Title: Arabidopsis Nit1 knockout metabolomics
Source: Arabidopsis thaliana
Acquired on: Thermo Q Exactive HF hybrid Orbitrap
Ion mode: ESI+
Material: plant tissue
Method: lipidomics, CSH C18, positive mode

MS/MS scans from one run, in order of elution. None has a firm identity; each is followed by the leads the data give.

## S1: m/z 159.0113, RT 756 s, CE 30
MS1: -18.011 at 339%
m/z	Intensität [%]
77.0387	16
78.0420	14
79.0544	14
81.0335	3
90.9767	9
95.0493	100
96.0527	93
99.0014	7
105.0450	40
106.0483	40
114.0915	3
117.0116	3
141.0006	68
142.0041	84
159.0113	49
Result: Best structure, with high confidence: Benzenesulfonic acid, O=S(=O)(O)c1ccccc1 (C6H6O3S, [M+H]+). Much of the strong signal is not assigned to this ion.

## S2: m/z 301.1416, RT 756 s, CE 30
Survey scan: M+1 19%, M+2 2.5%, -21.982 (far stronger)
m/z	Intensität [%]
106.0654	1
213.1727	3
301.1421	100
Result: Ion formula C16H22NaO4+; adduct and structure open. This ion alone may not settle the call.

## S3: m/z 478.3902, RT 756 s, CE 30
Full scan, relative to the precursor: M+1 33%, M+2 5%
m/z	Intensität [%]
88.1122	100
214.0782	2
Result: Ion formula probably C29H52NO4+. Class: Steroids and steroid derivatives.
Annotated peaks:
- 88.1122 C5H14N+

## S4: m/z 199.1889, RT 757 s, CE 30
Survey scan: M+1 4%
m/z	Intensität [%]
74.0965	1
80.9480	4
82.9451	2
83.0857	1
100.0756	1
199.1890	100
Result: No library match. No confident formula. Fragments with one fitting formula: 74.0965 C4H12N+.

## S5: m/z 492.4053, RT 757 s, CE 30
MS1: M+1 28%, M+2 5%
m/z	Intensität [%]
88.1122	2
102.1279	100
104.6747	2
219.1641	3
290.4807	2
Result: Ion formula probably C30H54NO4+.
Annotated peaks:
- 102.1279 C6H16N+

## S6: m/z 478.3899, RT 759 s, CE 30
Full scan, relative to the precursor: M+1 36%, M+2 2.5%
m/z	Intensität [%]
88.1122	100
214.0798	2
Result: Ion formula probably C29H52NO4+. Class: Steroids and steroid derivatives.
Annotated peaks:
- 88.1122 C5H14N+

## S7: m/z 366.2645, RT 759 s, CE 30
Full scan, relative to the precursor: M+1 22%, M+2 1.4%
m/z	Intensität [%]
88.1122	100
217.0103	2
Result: Ion formula C21H36NO4+; adduct and structure open.
Annotated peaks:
- 88.1122 C5H14N+

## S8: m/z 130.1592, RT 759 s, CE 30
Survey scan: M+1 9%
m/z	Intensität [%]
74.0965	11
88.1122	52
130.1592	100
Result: Ion formula C8H20N+; adduct and structure open. Class: Organonitrogen compounds.
Annotated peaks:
- 74.0965 C4H12N+ loss of C4H8
- 88.1122 C5H14N+ loss of C3H6
- 130.1592 C8H20N+ precursor

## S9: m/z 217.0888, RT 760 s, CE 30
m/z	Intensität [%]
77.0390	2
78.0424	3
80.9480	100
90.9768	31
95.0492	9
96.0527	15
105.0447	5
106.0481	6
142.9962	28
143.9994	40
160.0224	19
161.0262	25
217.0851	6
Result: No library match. No confident formula. Mass differences fit C4H8 to 161.0262. Fragments with one fitting formula: 95.0492 C6H7O+.

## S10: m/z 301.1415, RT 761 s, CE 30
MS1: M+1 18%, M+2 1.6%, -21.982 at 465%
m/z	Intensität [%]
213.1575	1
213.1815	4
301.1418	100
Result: Ion formula C16H22NaO4+; adduct and structure open. This ion alone may not settle the call.

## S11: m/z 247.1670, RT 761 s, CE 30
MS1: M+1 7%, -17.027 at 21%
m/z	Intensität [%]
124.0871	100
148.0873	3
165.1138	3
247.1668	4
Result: Ion formula probably C12H19N6+.
Annotated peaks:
- 124.0871 C6H10N3+
- 247.1668 C12H19N6+ precursor

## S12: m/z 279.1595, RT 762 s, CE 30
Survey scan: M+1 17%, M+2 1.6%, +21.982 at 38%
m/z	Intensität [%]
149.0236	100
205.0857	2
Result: Tentatively Dibutyl phthalate, CCCCOC(=O)c1ccccc1C(=O)OCCCC or a related isomer (C16H22O4, [M+H]+). Class: Benzene and substituted derivatives.
Annotated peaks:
- 149.0236 C8H5O3+
Structure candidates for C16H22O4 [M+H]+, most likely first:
- Dibutyl phthalate, CCCCOC(=O)c1ccccc1C(=O)OCCCC 48%
- Diisobutyl phthalate, CC(C)COC(=O)c1ccccc1C(=O)OCC(C)C 7%
- Octyl hydrogen phthalate, CCCCCCCCOC(=O)c1ccccc1C(=O)O 6%
- not listed 39%

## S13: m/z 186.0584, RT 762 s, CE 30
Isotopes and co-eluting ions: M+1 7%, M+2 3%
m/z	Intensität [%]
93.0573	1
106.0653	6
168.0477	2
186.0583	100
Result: Ion formula probably C8H12NO2S+. This spectrum alone may not be enough to confirm it.
Annotated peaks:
- 93.0573 C6H7N+•
- 106.0653 C7H8N+ loss of CH4O2S
- 168.0477 C8H10NOS+ loss of H2O
- 186.0583 C8H12NO2S+ precursor

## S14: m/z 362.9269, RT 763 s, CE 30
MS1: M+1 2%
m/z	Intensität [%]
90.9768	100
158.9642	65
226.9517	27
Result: Likely inorganic or metal-containing ion.

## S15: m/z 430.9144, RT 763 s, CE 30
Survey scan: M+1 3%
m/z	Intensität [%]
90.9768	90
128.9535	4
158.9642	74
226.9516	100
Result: Likely inorganic or metal-containing ion.

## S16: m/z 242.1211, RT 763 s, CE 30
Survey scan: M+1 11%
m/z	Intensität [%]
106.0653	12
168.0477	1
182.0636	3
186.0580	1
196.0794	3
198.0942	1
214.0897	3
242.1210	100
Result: Ion formula probably C12H20NO2S+. This spectrum alone may not be enough to confirm it.
Annotated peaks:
- 106.0653 C7H8N+
- 168.0477 C8H10NOS+ loss of C4H10O
- 182.0636 C9H12NOS+ loss of C3H8O
- 186.0580 C8H12NO2S+ loss of C4H8
- 196.0794 C10H14NOS+ loss of C2H6O
- 198.0942 C10H16NOS+ loss of C2H4O
- 214.0897 C10H16NO2S+ loss of C2H4
- 242.1210 C12H20NO2S+ precursor
